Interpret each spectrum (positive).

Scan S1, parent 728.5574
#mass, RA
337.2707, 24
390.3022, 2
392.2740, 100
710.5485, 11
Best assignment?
Ion formula C41H79NO7P+; adduct and structure open. A better scan would help confirm this. Retention time: 22.1 min.

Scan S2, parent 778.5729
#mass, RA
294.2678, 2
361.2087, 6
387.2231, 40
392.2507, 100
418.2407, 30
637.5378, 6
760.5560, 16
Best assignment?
Tentative composition C45H81NO7P+. A better scan would help confirm this. Confidence 0.70. Retention time: 22.0 min.

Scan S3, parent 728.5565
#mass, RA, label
337.2930, 21, 
392.3312, 100, C28H42N+
710.6138, 11, 
Annotation?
Tentative composition C41H79NO7P+. Confidence 0.70. Retention time: 22.3 min.

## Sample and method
Sample origin: Homo sapiens
Acquired on: LTQ Velos ETD
Study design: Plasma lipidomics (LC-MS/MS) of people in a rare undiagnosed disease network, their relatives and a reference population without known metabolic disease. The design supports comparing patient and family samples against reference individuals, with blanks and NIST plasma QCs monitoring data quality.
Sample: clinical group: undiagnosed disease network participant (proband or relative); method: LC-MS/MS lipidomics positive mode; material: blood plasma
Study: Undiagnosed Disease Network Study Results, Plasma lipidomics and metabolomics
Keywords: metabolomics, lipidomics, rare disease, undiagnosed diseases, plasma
